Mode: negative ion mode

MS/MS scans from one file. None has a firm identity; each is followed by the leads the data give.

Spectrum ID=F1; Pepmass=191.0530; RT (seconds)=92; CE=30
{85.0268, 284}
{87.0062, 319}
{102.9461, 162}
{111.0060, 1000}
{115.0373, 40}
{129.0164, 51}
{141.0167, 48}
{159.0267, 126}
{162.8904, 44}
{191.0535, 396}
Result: Ion formula probably C11H11OS-. This scan alone may not settle the call. Some main peaks are unassigned, so the spectrum may be mixed.

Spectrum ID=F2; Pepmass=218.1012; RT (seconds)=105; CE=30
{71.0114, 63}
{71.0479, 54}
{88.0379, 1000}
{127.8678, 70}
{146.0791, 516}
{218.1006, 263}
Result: Best structure, with high confidence: pantothenic acid, CC(C)(CO)C(O)C(=O)NCCC(=O)O (C9H17NO5, [M-H]-).

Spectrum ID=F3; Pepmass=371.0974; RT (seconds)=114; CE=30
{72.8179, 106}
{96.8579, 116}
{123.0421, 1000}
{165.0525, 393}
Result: Ion formula probably C16H19O10-. Another ion of the same compound would help confirm this. Some main peaks are unassigned, so the spectrum may be mixed.

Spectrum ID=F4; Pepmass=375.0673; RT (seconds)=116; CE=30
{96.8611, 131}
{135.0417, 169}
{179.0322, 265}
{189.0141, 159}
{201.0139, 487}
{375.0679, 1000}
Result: Likely Chlorogenic Acid, O=C(C=Cc1ccc(O)c(O)c1)OC1CC(O)(C(=O)O)CC(O)C1O (C16H18O9, [M+Na-2H]-). Another ion of the same compound would help confirm this. (p = 0.73).
Peak assignments: 375.0679 = C16H16NaO9- precursor; 201.0139 = C9H6NaO4-; 189.0141 = C8H6NaO4-; 179.0322 = C9H7O4- caffeate; 135.0417 = C6H8NaO2-

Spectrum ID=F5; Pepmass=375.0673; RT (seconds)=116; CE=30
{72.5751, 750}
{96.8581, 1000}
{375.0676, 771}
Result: The ion is C16H16NaO9-. Another ion of the same compound would help confirm this. Some main peaks are unassigned, so the spectrum may be mixed.

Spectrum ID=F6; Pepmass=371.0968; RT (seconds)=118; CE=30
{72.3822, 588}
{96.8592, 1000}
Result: The ion is C16H19O10-. Another ion of the same compound would help confirm this. Some main peaks are unassigned, so the spectrum may be mixed.

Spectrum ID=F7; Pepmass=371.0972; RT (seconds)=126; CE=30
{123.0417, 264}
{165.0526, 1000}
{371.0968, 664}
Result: Ion formula probably C16H19O10-. Another ion of the same compound would help confirm this. Some main peaks are unassigned, so the spectrum may be mixed.

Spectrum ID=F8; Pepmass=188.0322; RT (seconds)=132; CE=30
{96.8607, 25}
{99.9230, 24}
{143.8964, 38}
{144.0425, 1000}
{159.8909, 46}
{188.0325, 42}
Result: Tentative formulas, best first: C3H11NO6P- (58% of fragment height). Mass differences fit CO2 to 144.0425.

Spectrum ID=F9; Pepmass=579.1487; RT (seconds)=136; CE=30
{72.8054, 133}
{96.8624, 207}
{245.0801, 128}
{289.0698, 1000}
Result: Ion formula probably C30H27O12-. (p = 0.60).
Peak assignments: 289.0698 = C15H13O6-; 245.0801 = C14H13O4-

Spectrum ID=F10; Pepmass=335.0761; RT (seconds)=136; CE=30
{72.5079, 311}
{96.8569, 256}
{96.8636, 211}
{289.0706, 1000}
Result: The ion is C16H15O8-. (p = 0.99).
Peak assignments: 289.0706 = C15H13O6- loss of CH2O2

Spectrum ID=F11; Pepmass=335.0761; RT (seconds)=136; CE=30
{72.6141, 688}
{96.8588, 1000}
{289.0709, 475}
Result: The ion is C16H15O8-. Another ion of the same compound would help confirm this. Some main peaks are unassigned, so the spectrum may be mixed.

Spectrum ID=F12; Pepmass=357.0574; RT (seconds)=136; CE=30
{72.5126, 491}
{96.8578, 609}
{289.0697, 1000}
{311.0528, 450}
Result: The ion is C16H14NaO8-. Another ion of the same compound would help confirm this.

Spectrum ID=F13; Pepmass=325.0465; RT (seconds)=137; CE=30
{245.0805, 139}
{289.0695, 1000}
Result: Tentatively epicatechin, Oc1cc(O)c2c(c1)OC(c1ccc(O)c(O)c1)C(O)C2 or a related isomer (C15H14O6, [M+Cl]-). Another ion of the same compound would help confirm this. (p = 0.56).
Peak assignments: 289.0695 = C15H13O6- loss of HCl; 245.0805 = C14H13O4- loss of CHClO2

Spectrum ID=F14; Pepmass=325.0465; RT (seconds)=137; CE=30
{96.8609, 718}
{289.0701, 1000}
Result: Ion formula probably C15H14ClO6-. (p = 0.77).
Peak assignments: 289.0701 = C15H13O6- loss of HCl

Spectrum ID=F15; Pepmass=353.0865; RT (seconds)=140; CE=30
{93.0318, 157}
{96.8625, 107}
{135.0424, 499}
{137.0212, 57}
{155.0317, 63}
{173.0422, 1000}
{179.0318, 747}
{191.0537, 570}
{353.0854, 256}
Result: The ion is C16H17O9-. Another ion of the same compound would help confirm this. Some main peaks are unassigned, so the spectrum may be mixed.

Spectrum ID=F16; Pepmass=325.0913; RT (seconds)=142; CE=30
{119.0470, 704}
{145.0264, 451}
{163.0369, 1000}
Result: The ion is C15H17O8-. Another ion of the same compound would help confirm this. Some main peaks are unassigned, so the spectrum may be mixed.

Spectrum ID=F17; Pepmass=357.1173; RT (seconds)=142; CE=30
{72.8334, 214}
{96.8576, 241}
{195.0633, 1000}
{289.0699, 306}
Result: C16H21O9-; most likely C16H22O9 as [M-H]-. No structure assigned. (p = 0.89).
Peak assignments: 289.0699 = C15H13O6- loss of CH8O3; 195.0633 = C10H11O4-

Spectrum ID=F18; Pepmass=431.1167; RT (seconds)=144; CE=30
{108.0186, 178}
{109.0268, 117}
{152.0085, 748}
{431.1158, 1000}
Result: Ion formula probably C18H23O12-. Another ion of the same compound would help confirm this. Some main peaks are unassigned, so the spectrum may be mixed.

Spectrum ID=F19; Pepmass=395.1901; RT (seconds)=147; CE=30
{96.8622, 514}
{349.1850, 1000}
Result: Ion formula probably C17H31O10-. (p = 0.71).
Peak assignments: 349.1850 = C16H29O8- loss of CH2O2

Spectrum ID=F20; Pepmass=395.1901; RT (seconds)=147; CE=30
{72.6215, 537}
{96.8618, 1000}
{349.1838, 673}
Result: Ion formula probably C17H31O10-. Some main peaks are unassigned, so the spectrum may be mixed.

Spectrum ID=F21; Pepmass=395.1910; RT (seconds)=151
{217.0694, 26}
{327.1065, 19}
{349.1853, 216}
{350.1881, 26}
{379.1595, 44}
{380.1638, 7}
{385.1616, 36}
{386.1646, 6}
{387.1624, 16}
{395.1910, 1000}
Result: Ion formula probably C17H31O10-. (p = 0.66).
Peak assignments: 395.1910 = C17H31O10- precursor; 379.1595 = C16H27O10- loss of CH4; 349.1853 = C16H29O8- loss of CH2O2; 217.0694 = C9H13O6-

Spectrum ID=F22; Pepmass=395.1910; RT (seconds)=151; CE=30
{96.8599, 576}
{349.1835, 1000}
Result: Ion formula probably C17H31O10-. (p = 0.71).
Peak assignments: 349.1835 = C16H29O8- loss of CH2O2

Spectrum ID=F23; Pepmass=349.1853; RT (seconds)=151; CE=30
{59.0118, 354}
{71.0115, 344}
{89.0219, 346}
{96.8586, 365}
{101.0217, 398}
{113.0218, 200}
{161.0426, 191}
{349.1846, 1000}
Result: Ion formula probably C16H29O8-. Another ion of the same compound would help confirm this. Some main peaks are unassigned, so the spectrum may be mixed.

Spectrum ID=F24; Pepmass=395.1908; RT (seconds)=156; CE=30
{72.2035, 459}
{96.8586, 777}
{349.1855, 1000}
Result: Ion formula probably C17H31O10-. Some main peaks are unassigned, so the spectrum may be mixed.

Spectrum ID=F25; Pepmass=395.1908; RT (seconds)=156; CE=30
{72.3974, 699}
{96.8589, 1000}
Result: Ion formula probably C17H31O10-. This scan alone may not settle the call. Some main peaks are unassigned, so the spectrum may be mixed.

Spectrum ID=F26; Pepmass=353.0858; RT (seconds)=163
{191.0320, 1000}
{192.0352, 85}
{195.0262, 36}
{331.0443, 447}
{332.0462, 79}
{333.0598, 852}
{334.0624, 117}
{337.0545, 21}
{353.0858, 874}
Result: Ion formula probably C16H17O9-.

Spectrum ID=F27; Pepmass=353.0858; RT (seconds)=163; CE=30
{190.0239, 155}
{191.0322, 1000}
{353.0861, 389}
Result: C16H17O9-; most likely C16H18O9 as [M-H]-. No structure assigned. Another ion of the same compound would help confirm this. (p = 0.78).
Peak assignments: 353.0861 = C16H17O9- precursor; 191.0322 = C10H7O4-; 190.0239 = C10H6O4-•

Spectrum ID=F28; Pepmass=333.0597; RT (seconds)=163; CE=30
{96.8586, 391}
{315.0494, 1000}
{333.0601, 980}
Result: Ion formula probably C16H13O8-. This scan alone may not settle the call. (p = 0.78).
Peak assignments: 333.0601 = C16H13O8- precursor; 315.0494 = C16H11O7- loss of H2O

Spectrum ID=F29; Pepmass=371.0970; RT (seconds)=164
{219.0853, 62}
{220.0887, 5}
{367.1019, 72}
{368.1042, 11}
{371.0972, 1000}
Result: Ion formula probably C16H19O10-.

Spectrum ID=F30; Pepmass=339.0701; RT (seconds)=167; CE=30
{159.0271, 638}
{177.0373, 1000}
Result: Ion formula probably C15H15O9-. Another ion of the same compound would help confirm this. Some main peaks are unassigned, so the spectrum may be mixed.

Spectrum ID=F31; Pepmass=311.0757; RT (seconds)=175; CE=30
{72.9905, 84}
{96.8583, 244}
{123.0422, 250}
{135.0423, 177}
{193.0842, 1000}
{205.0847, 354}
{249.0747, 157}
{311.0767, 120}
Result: C14H15O8-; most likely C14H16O8 as [M-H]-. No structure assigned. (p = 0.89).
Peak assignments: 311.0767 = C14H15O8- precursor; 249.0747 = C13H13O5- loss of CH2O3; 205.0847 = C12H13O3-; 193.0842 = C11H13O3-

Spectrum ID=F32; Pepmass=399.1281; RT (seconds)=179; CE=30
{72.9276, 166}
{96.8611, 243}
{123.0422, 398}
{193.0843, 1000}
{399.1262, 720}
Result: Ion formula probably C18H23O10-. Another ion of the same compound would help confirm this. (p = 0.70).
Peak assignments: 399.1262 = C18H23O10- precursor; 193.0843 = C11H13O3-

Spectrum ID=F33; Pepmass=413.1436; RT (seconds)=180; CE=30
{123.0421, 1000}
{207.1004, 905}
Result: Ion formula probably C19H25O10-. Another ion of the same compound would help confirm this. Some main peaks are unassigned, so the spectrum may be mixed.

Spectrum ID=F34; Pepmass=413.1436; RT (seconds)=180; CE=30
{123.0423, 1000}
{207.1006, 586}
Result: Ion formula probably C19H25O10-. Another ion of the same compound would help confirm this. Some main peaks are unassigned, so the spectrum may be mixed.
